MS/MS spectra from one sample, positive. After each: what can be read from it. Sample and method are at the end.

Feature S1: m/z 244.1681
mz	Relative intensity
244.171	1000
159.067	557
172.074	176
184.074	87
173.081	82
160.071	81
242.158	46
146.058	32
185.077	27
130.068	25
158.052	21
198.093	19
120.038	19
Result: Tentative composition C16H22NO+. This scan alone may not settle the call. RT 3.7 min.
Annotated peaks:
172.074 C11H10NO+ (C5H12 lost)
244.171 C16H22NO+ precursor

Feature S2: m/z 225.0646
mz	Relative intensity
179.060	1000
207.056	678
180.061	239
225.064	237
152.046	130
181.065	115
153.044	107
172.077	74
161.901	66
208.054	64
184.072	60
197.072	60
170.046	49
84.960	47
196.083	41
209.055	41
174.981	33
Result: [M+H]+ of C13H8N2O2; best candidate, uncertain: phenazine-1-carboxylic acid, O=C(O)c1cccc2nc3ccccc3nc12. This scan alone may not settle the call. RT 3.2 min.
Candidates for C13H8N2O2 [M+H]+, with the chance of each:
phenazine-1-carboxylic acid, O=C(O)c1cccc2nc3ccccc3nc12, p=0.55
not listed, p=0.45
Annotated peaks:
179.060 C12H7N2+ (CH2O2 lost)
197.072 C12H9N2O+ (CO lost)
207.056 C13H7N2O+ (H2O lost)
225.064 C13H9N2O2+ precursor

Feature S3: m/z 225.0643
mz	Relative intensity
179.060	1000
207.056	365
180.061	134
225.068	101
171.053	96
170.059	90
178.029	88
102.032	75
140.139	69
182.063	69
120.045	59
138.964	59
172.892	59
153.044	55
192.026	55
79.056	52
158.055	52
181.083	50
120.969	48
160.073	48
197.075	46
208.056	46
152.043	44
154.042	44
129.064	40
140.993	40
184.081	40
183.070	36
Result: [M+H]+ of C13H8N2O2; best candidate, uncertain: phenazine-1-carboxylic acid, O=C(O)c1cccc2nc3ccccc3nc12. This scan alone may not settle the call. RT 3.2 min.
Candidates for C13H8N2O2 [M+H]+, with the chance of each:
phenazine-1-carboxylic acid, O=C(O)c1cccc2nc3ccccc3nc12, p=0.65
not listed, p=0.35
Annotated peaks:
102.032 C7H4N+
120.045 C7H6NO+
170.059 C11H8NO+ (C2HNO lost)
171.053 C10H7N2O+ (C3H2O lost)
179.060 C12H7N2+ (CH2O2 lost)
207.056 C13H7N2O+ (H2O lost)
225.068 C13H9N2O2+ precursor

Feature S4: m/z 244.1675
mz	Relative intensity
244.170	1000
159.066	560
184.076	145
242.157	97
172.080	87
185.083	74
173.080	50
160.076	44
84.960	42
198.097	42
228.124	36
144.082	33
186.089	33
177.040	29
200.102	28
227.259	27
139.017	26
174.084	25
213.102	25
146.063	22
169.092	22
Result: Likely HHQ, CCCCCCCc1cc(=O)c2ccccc2[nH]1 (C16H21NO, [M+H]+). RT 3.5 min.
Candidates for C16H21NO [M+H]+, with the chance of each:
HHQ, CCCCCCCc1cc(=O)c2ccccc2[nH]1, p=0.84
not listed, p=0.16
Annotated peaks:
144.082 C10H10N+
160.076 C10H10NO+ (C6H12 lost)
186.089 C12H12NO+ (C4H10 lost)
244.170 C16H22NO+ precursor

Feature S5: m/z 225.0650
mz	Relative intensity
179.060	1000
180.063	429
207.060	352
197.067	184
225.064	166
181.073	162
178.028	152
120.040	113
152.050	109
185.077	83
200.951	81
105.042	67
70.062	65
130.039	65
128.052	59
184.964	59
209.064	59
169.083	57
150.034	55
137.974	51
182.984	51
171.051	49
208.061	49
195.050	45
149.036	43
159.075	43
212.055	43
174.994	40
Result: Likely phenazine-1-carboxylic acid, O=C(O)c1cccc2nc3ccccc3nc12 (C13H8N2O2, [M+H]+). This scan alone may not settle the call. RT 3.1 min.
Candidates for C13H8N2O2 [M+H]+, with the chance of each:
phenazine-1-carboxylic acid, O=C(O)c1cccc2nc3ccccc3nc12, p=0.81
not listed, p=0.19
Annotated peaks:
149.036 C7H5N2O2+ (C6H4 lost)
152.050 C11H6N+ (C2H3NO2 lost)
179.060 C12H7N2+ (CH2O2 lost)
225.064 C13H9N2O2+ precursor

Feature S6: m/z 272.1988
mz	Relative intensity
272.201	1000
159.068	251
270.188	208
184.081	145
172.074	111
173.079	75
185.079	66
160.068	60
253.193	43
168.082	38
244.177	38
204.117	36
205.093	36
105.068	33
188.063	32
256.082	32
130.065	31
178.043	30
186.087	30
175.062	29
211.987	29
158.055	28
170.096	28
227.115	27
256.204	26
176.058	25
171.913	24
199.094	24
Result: Likely formula C18H25NO ([M+H]+, ion C18H26NO+). RT 3.6 min.

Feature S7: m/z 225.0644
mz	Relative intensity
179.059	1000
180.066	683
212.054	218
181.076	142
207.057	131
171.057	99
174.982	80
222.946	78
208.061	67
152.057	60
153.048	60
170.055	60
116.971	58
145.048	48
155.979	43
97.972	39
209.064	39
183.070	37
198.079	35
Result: Tentative composition C13H9N2O2+. This scan alone may not settle the call. RT 3.6 min.
Candidates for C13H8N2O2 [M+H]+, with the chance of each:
phenazine-1-carboxylic acid, O=C(O)c1cccc2nc3ccccc3nc12, p=0.43
not listed, p=0.57
Annotated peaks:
171.057 C10H7N2O+ (C3H2O lost)
179.059 C12H7N2+ (CH2O2 lost)
181.076 C12H9N2+ (CO2 lost)
207.057 C13H7N2O+ (H2O lost)

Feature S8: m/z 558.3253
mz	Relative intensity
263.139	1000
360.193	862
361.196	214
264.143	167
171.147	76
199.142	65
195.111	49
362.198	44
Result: [M+H]+ of C29H43N5O6; probably CC(C)C(N)C(=O)NC(C(=O)N1CCCC1C(=O)N1CCCC1C(=O)NC(Cc1ccccc1)C(=O)O)C(C)C or a near isomer. Likely class: Polypeptides. RT 2.6 min.
Candidates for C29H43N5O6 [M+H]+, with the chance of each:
CC(C)C(N)C(=O)NC(C(=O)N1CCCC1C(=O)N1CCCC1C(=O)NC(Cc1ccccc1)C(=O)O)C(C)C, p=0.78
not listed, p=0.22
Annotated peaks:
263.139 C14H19N2O3+
360.193 C19H26N3O4+

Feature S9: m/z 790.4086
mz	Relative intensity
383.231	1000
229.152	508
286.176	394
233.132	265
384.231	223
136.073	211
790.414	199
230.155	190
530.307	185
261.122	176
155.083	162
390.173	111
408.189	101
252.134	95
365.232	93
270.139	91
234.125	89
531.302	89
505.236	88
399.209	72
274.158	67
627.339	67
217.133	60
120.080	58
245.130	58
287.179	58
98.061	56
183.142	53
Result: Likely formula C41H55N7O9 ([M+H]+, ion C41H56N7O9+). This scan alone may not settle the call. RT 3.0 min.
Candidates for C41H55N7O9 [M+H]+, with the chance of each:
CCC(C)C(NC(=O)C1CCCN1C(=O)CNC(=O)C1CCCN1C(=O)C(Cc1ccccc1)NC(=O)C1CCCN1C(=O)C(N)Cc1ccc(O)cc1)C(=O)O, p=0.48
not listed, p=0.52
Annotated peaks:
98.061 C5H8NO+
120.080 C8H10N+
155.083 C7H11N2O2+
217.133 C13H17N2O+
229.152 C11H21N2O3+
233.132 C18H17+
234.125 C12H16N3O2+
252.134 C12H18N3O3+
270.139 C7H20N5O6+
790.414 C41H56N7O9+ precursor

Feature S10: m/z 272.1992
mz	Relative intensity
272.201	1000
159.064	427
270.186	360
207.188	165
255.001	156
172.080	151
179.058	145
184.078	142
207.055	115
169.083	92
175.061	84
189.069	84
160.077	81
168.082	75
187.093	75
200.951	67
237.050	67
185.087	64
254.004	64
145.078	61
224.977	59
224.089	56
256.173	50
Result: Tentative composition C18H26NO+. This scan alone may not settle the call. RT 3.4 min.

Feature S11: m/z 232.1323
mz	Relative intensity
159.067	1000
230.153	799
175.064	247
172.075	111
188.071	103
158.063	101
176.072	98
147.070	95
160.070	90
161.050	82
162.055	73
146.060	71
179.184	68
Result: Likely formula C14H17NO2 ([M+H]+, ion C14H18NO2+). RT 3.5 min.
Annotated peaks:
146.060 C9H8NO+ (C5H10O lost)
162.055 C9H8NO2+ (C5H10 lost)
172.075 C11H10NO+ (C3H8O lost)
176.072 C10H10NO2+ (C4H8 lost)
188.071 C11H10NO2+ (C3H8 lost)

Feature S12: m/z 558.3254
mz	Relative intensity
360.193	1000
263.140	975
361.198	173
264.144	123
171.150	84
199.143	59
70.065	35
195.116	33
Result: [M+H]+ of C29H43N5O6; probably CC(C)C(N)C(=O)NC(C(=O)N1CCCC1C(=O)N1CCCC1C(=O)NC(Cc1ccccc1)C(=O)O)C(C)C or a near isomer. Likely class: Polypeptides. RT 2.7 min.
Candidates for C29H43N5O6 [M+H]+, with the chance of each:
CC(C)C(N)C(=O)NC(C(=O)N1CCCC1C(=O)N1CCCC1C(=O)NC(Cc1ccccc1)C(=O)O)C(C)C, p=0.78
not listed, p=0.22
Annotated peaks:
171.150 C9H19N2O+
199.143 C10H19N2O2+
263.140 C14H19N2O3+
360.193 C19H26N3O4+

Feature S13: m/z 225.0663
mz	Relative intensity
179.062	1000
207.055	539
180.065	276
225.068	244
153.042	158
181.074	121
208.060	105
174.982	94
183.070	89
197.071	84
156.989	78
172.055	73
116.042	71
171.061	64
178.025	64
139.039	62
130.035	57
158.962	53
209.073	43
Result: Best structure, with high confidence: phenazine-1-carboxylic acid, O=C(O)c1cccc2nc3ccccc3nc12 (C13H8N2O2, [M+H]+). Likely class: Diazanaphthalenes. This scan alone may not settle the call. RT 2.9 min.
Candidates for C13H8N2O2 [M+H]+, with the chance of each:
phenazine-1-carboxylic acid, O=C(O)c1cccc2nc3ccccc3nc12, p=0.92
not listed, p=0.08
Annotated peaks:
179.062 C12H7N2+ (CH2O2 lost)
181.074 C12H9N2+ (CO2 lost)
197.071 C12H9N2O+ (CO lost)
207.055 C13H7N2O+ (H2O lost)

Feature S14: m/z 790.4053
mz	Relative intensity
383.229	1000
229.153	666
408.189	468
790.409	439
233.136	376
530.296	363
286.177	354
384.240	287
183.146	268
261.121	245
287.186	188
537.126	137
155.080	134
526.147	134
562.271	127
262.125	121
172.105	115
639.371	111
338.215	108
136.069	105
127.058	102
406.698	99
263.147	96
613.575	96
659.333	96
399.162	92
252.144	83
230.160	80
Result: Tentative composition C41H56N7O9+. RT 2.9 min.
Candidates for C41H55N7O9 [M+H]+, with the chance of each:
CCC(C)C(NC(=O)C1CCCN1C(=O)CNC(=O)C1CCCN1C(=O)C(Cc1ccccc1)NC(=O)C1CCCN1C(=O)C(N)Cc1ccc(O)cc1)C(=O)O, p=0.43
not listed, p=0.57
Annotated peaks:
229.153 C11H21N2O3+
230.160 C9H20N5O2+
790.409 C41H56N7O9+ precursor

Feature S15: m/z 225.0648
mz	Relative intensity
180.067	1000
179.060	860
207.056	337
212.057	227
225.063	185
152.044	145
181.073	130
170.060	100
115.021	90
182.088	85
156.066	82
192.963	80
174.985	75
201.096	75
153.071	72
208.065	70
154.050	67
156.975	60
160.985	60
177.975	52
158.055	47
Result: Likely phenazine-1-carboxylic acid, O=C(O)c1cccc2nc3ccccc3nc12 (C13H8N2O2, [M+H]+). Likely class: Diazanaphthalenes. RT 3.5 min.
Candidates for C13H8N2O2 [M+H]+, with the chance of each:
phenazine-1-carboxylic acid, O=C(O)c1cccc2nc3ccccc3nc12, p=0.86
not listed, p=0.14
Annotated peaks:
153.071 C12H9+ (CN2O2 lost)
170.060 C11H8NO+ (C2HNO lost)
179.060 C12H7N2+ (CH2O2 lost)
207.056 C13H7N2O+ (H2O lost)

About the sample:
Source: Pseudomonas aeruginosa
MS platform: microTOF LC
Study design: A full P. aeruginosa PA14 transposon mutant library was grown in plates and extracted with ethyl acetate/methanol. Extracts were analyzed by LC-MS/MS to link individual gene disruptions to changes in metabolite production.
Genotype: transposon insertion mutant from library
Strain: PA14
Extract: ethyl acetate/methanol
Study: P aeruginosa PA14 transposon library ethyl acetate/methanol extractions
